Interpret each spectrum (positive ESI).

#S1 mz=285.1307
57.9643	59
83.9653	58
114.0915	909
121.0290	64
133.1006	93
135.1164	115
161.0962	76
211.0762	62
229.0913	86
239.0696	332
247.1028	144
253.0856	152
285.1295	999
Small ions: 114.0915 C6H12NO+. Formula: undetermined. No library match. tR 2.3 min.

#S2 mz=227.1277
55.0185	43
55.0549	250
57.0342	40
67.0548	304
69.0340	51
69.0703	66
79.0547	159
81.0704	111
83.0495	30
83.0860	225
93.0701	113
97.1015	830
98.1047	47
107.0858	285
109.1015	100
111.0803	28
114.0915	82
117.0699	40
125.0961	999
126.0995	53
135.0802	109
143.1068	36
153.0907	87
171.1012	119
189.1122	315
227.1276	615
Small ions: 109.1015 C8H13+, 107.0858 C8H11+, 97.1015 C7H13+, 93.0701 C7H9+, 83.0860 C6H11+, 81.0704 C6H9+, 79.0547 C6H7+, 69.0703 C5H9+, 69.0340 C4H5O+, 67.0548 C5H7+, 55.0549 C4H7+. Formula: undetermined. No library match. tR 2.2 min.

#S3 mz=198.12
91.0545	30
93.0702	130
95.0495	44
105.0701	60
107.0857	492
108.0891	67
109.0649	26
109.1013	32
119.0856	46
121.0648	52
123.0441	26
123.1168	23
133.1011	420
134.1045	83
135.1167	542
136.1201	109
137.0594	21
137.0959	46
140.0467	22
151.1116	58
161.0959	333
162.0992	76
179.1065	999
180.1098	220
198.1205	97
[M+H]+ of C11H16O3, probably Loliolide, CC1(C)CC(O)CC2(C)OC(=O)C=C12. The selected precursor is its M+1 isotope peak. Confidence 0.79. tR 2.3 min.

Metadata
Organism or sample type: Euphorbiaceae
Acquired on: Q-Exactive Plus
Study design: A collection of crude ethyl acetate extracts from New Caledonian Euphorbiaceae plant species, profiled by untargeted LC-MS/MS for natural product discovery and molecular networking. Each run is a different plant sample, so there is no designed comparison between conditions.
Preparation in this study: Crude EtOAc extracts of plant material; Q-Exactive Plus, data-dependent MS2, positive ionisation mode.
Material: plant crude extract
Method: Q-Exactive Plus, ddMS2, positive mode
Extract: ethyl acetate
Setting: New Caledonia
Title: New Caledonian Euphorbiaceae part1
